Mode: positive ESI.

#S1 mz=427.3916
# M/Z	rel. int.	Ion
324.326	999	C21H42NO+ (loss of C4H9NO2)
427.388	362	C25H51N2O3+ precursor
325.330	360
326.330	40
85.101	36
245.189	31
324.379	30
363.333	30
Result: Tentatively carboxymethyl-dimethyl-[3-(octadecanoylamino)propyl]azanium, CCCCCCCCCCCCCCCCCC(=O)NCCC[N+](C)(C)CC(=O)[O-] or a related isomer (C25H50N2O3, [M+H]+). Elutes at 6.4 min.
Possible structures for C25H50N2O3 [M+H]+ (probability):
  carboxymethyl-dimethyl-[3-(octadecanoylamino)propyl]azanium, CCCCCCCCCCCCCCCCCC(=O)NCCC[N+](C)(C)CC(=O)[O-] 56%
  none of these 44%

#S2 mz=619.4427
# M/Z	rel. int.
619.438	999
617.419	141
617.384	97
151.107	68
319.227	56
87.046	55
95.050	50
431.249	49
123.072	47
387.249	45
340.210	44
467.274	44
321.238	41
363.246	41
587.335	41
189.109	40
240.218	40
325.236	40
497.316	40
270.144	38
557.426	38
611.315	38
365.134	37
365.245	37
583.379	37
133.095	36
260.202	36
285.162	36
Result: Tentative composition C31H64NaO10+. This ion alone may not settle the call. Elutes at 6.5 min.

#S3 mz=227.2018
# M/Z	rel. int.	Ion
191.179	999	C14H23+ (loss of 2 H2O)
209.190	882	C14H25O+ (loss of H2O)
227.200	473	C14H27O2+ precursor
210.194	232
135.119	228
139.111	228	C9H15O+ (loss of C5H12O)
125.135	209
97.065	172	C6H9O+ (loss of C8H18O)
192.180	165
123.118	161	C9H15+ (loss of C5H12O2)
109.100	159	C8H13+ (loss of C6H14O2)
115.076	159	C6H11O2+ (loss of C8H16)
111.077	150
125.095	143	C8H13O+ (loss of C6H14O)
96.086	126
171.140	126
107.088	117
149.132	113	C11H17+ (loss of C3H10O2)
121.103	109	C9H13+ (loss of C5H14O2)
157.128	106
95.086	100	C7H11+ (loss of C7H16O2)
129.090	100	C7H13O2+ (loss of C7H14)
136.119	100
143.146	100
140.116	93
209.235	93
209.122	89
101.057	82
Result: Tentatively delta-Tetradecalactone, CCCCCCCCCC1CCCC(=O)O1 or a related isomer (C14H26O2, [M+H]+). Elutes at 6.5 min.
Possible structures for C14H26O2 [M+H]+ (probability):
  delta-Tetradecalactone, CCCCCCCCCC1CCCC(=O)O1 36%
  gamma-Tetradecalactone, CCCCCCCCCCC1CCC(=O)O1 7%
  8-heptyloxocan-2-one, CCCCCCCC1CCCCCC(=O)O1 4%
  none of these 53%

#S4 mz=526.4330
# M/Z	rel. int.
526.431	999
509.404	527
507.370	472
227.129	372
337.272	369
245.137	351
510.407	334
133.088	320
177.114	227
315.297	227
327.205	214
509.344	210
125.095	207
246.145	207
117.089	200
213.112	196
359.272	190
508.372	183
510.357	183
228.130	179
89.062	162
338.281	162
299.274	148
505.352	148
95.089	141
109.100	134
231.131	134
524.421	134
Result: Tentative composition C27H60NO8+. A better scan would help confirm this. Elutes at 6.6 min.

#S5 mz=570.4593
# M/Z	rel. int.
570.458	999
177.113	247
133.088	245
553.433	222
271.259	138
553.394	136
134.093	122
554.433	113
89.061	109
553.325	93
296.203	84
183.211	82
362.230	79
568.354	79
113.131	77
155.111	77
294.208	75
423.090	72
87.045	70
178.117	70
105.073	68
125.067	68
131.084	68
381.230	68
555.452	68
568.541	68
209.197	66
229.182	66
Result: Tentative composition C29H64NO9+. A better scan would help confirm this. Elutes at 6.6 min.

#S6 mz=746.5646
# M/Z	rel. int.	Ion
746.564	999	C37H80NO13+ precursor
177.112	171	C8H17O4+
743.431	105
729.531	79	C37H77O13+ (loss of NH3)
117.092	78	C6H13O2+
113.132	76	C8H17+
133.087	70	C6H13O3+
252.145	65	C10H22NO6+
399.247	65
368.064	63
435.339	62
346.208	57
347.662	57
575.428	57
377.313	55
337.251	54	C24H33O+
387.171	54
743.469	54
89.059	52	C4H9O2+
256.237	52
371.223	52	C23H31O4+
453.344	52	C23H49O8+
118.087	51
135.076	51
327.208	51	C25H27+
406.265	51
707.436	51
127.149	49	C9H19+
Result: Tentative composition C37H80NO13+. A better scan would help confirm this. Elutes at 6.6 min.

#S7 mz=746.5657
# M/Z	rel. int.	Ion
746.562	999	C37H80NO13+ precursor
177.113	153	C8H17O4+
133.085	136	C6H13O3+
89.060	108	C4H9O2+
730.539	96	C36H76NO13+ (loss of CH4)
131.070	95	C6H11O3+
729.538	95	C37H77O13+ (loss of NH3)
547.331	69	C24H51O13+ (loss of C13H29N)
183.207	61
265.167	61	C12H25O6+
295.241	56	C22H31+
183.103	55	C10H15O3+
451.120	53
562.333	52
233.082	50	C13H13O4+
161.111	49
376.220	49
425.285	49
483.375	49
213.121	47
308.209	47	C14H30NO6+
387.205	47
484.387	47
687.228	47
113.135	46
695.643	46
735.433	46
743.417	46
Result: Tentative composition C37H80NO13+. A better scan would help confirm this. Elutes at 6.6 min.

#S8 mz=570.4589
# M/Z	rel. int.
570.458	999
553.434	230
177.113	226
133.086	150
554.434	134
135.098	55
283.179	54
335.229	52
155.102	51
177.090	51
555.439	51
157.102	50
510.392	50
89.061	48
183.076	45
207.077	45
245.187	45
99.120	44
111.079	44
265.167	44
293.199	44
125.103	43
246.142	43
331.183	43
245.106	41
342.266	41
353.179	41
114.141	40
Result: Tentative composition C29H64NO9+. A better scan would help confirm this. Elutes at 6.6 min.

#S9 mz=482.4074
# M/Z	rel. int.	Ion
465.376	999	C25H53O7+ (loss of NH3)
482.402	401	C25H56NO7+ precursor
466.379	309
133.087	216
283.176	166	C12H27O7+ (loss of C13H29N)
480.276	161
221.136	110
283.147	102
284.179	83
137.003	82
149.130	76
446.234	75
400.319	73
205.090	70
467.383	68
117.072	66	C9H9+
191.006	63
250.128	63
115.111	61	C7H15O+
219.004	61
239.147	61	C10H23O6+
406.228	61
113.122	59
211.093	59
89.058	58
147.114	58
142.062	56
145.102	56	C11H13+
Result: C25H56NO7+; most likely C25H52O7 as [M+NH4]+. No structure assigned. A better scan would help confirm this. Elutes at 6.7 min.
Possible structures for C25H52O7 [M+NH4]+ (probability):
  CCCCCCCCCCCCCOCCOCCOCCOCCOCCOCCO 27%
  CC(C)CCCCCCCCCCOCCOCCOCCOCCOCCOCCO 12%
  none of these 61%

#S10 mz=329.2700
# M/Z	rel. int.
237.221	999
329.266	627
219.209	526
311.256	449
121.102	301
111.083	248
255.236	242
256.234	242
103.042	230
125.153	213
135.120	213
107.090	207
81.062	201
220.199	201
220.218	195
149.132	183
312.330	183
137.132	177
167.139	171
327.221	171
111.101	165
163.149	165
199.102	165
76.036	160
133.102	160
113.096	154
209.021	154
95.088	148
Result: Probably MG 16:1, C19H36O4, as [M+H]+. Much of the strong signal is not assigned to this ion. Elutes at 6.7 min.

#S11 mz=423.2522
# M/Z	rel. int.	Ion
180.990	999	C4H6O6P+
199.001	349
237.053	302	C8H14O6P+ (loss of C12H26O)
423.251	252	C20H40O7P+ precursor
293.115	222	C12H22O6P+ (loss of C8H18O)
239.149	203
311.126	199	C12H24O7P+ (loss of C8H16)
162.979	190	C4H4O5P+
349.179	185	C16H30O6P+ (loss of C4H10O)
367.187	178	C16H32O7P+ (loss of C4H8)
421.352	118
294.118	100
181.993	85
368.190	77
152.994	74	C3H6O5P+
182.995	70
89.059	52	C4H9O2+
313.133	48
183.206	38
238.057	33
415.257	33
106.991	32
195.119	32
350.184	32
163.004	31
255.064	31
Result: Likely dibutyl 2-dibutoxyphosphorylbutanedioate, CCCCOC(=O)CC(C(=O)OCCCC)P(=O)(OCCCC)OCCCC (C20H39O7P, [M+H]+). Elutes at 6.8 min.
Possible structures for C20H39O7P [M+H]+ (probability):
  dibutyl 2-dibutoxyphosphorylbutanedioate, CCCCOC(=O)CC(C(=O)OCCCC)P(=O)(OCCCC)OCCCC 74%
  none of these 26%

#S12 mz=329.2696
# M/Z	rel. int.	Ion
237.220	999	C16H29O+ (loss of C3H8O3)
219.211	815	C16H27+ (loss of C3H10O4)
329.269	494	C19H37O4+ precursor
311.257	433	C19H35O3+ (loss of H2O)
121.102	324	C9H13+
135.118	317	C10H15+ (loss of C9H22O4)
238.225	190
255.233	174	C16H31O2+ (loss of C3H6O2)
312.264	174
95.086	167	C7H11+
137.135	165
220.214	165
109.101	160	C8H13+
107.084	153	C8H11+
125.094	150	C8H13O+
103.039	136	C4H7O3+
149.132	134	C11H17+ (loss of C8H20O4)
136.120	115
122.102	110
139.112	104	C9H15O+ (loss of C10H22O3)
93.069	97	C7H9+
177.165	96	C13H21+ (loss of C6H16O4)
125.132	92	C9H17+
123.119	87
97.065	82	C6H9O+
108.090	70
256.230	70
97.104	68
Result: Probably MG 16:1, C19H36O4, as [M+H]+. Elutes at 6.8 min.

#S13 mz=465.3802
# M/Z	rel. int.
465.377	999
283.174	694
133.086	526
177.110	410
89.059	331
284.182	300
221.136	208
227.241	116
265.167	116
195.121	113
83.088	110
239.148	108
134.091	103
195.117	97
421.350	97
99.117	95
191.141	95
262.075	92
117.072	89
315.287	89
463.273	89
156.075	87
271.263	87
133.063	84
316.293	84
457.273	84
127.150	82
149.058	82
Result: C25H53O7+; most likely C25H52O7 as [M+H]+. No structure assigned. Elutes at 6.8 min.

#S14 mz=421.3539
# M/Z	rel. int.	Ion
421.350	999	C23H49O6+ precursor
239.148	703	C10H23O6+ (loss of C13H26)
133.086	500
89.059	197
151.095	160	C6H15O4+
117.091	128	C6H13O2+
359.287	93
91.064	91
134.087	82
111.079	78	C7H11O+
127.151	78
257.230	78
195.114	69
265.163	69	C12H25O6+ (loss of C11H24)
311.188	69
139.148	67	C10H19+
283.128	67
384.293	67
141.185	65
148.089	65
181.993	65
180.983	63
184.217	63
185.086	63
261.154	63
279.234	63
107.085	61	C8H11+
240.155	61
Result: C23H49O6+; most likely C23H48O6 as [M+H]+. No structure assigned. Elutes at 6.8 min.
Possible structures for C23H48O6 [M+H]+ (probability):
  2-[2-[2-[2-(2-tridecoxyethoxy)ethoxy]ethoxy]ethoxy]ethanol, CCCCCCCCCCCCCOCCOCCOCCOCCOCCO 36%
  CCCCCCCCOCCOCCOCCOCCOCCOCCCCC 8%
  CCCCCCCOCCOCCOCCOCCOCCOCCCCCC 6%
  CCCCCCCC(CCCCC)OCCOCCOCCOCCOCCO 6%
  CCCCCCCCC(CCCC)OCCOCCOCCOCCOCCO 4%
  none of these 40%

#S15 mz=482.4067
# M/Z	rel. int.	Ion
465.377	999	C25H53O7+ (loss of NH3)
482.403	498	C25H56NO7+ precursor
466.383	290
283.175	179	C12H27O7+ (loss of C13H29N)
133.085	135
177.114	113
89.062	111
271.260	45
467.385	42
221.139	42
463.351	42
183.208	40
421.350	34
113.132	33
467.355	33
211.131	32
239.143	31
391.210	30
Result: C25H56NO7+; most likely C25H52O7 as [M+NH4]+. No structure assigned. Class: Organooxygen compounds. Elutes at 6.8 min.
Possible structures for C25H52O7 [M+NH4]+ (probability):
  CCCCCCCCCCCCCOCCOCCOCCOCCOCCOCCO 33%
  CC(C)CCCCCCCCCCOCCOCCOCCOCCOCCOCCO 15%
  none of these 52%

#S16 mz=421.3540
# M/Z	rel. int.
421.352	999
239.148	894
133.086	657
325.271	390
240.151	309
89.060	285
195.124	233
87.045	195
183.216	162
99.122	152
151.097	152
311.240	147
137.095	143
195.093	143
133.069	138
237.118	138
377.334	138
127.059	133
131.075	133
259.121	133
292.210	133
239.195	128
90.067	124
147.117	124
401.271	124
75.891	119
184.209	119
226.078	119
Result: Tentative composition C23H49O6+. Elutes at 6.8 min.

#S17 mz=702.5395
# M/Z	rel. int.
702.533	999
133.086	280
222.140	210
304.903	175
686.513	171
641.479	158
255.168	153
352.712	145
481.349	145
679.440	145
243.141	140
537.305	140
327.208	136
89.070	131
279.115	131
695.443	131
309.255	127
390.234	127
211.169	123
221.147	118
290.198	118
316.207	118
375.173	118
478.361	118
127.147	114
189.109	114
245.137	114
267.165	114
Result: Tentative composition C35H76NO12+. A better scan would help confirm this. Elutes at 6.8 min.

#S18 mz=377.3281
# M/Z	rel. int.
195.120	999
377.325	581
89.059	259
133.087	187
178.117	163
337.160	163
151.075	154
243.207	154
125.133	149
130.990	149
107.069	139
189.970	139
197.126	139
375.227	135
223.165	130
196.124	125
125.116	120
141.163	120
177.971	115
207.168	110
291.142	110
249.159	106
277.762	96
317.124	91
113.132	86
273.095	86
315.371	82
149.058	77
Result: Tentative composition C21H45O5+. A better scan would help confirm this. Much of the strong signal is not assigned to this ion. Elutes at 6.9 min.

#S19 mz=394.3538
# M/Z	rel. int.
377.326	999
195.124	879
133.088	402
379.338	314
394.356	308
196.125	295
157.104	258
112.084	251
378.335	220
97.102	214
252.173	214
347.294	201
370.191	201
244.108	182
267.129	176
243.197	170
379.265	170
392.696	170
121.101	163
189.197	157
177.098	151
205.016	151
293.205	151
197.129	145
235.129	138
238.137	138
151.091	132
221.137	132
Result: Ion formula C21H48NO5+; adduct and structure open. A better scan would help confirm this. Elutes at 6.9 min.

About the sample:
Organism: Homo sapiens
MS platform: maXis
Study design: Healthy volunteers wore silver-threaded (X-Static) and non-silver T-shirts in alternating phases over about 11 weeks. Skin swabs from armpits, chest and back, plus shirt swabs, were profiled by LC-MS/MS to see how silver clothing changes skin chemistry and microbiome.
This injection: material: skin swab, chest; time: Week 11; method: reverse phase C18, positive ESI, Maxis Impact II; clinical group: healthy
Title: Lululemon clothes study
